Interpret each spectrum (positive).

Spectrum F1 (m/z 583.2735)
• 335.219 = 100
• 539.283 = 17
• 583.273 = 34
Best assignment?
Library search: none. Formula candidates: C27H44NaO12+, score 0.35. Losses from the precursor: CO2 to 539.283. Eluted at 6.6 min.

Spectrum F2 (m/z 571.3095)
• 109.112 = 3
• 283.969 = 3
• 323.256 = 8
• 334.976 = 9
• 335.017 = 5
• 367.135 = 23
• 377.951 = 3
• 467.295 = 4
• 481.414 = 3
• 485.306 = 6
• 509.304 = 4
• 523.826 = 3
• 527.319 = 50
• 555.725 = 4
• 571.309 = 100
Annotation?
Ion C27H48NaO11+, likely [M+Na]+ of C27H48O11; structure open. This scan alone may not settle the call. Estimated probability 0.91. Eluted at 6.6 min.

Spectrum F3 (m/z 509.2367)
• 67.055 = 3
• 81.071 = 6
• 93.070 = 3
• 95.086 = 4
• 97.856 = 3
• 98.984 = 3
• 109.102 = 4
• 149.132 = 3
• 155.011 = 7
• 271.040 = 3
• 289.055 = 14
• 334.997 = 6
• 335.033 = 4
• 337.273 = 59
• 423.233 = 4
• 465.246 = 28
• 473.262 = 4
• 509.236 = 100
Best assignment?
Ion C24H38NaO10+, likely [M+Na]+ of C24H38O10; structure open. This scan alone may not settle the call. Estimated probability 0.92. Eluted at 6.7 min.

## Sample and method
Sample origin: Cirsium pitcheri
Instrument: Orbitrap Fusion
Study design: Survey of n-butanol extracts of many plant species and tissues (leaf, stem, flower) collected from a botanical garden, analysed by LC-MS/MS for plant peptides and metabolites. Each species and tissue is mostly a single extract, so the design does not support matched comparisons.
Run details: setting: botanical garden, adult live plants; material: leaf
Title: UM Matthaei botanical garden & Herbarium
Keywords: Plant peptides
Repository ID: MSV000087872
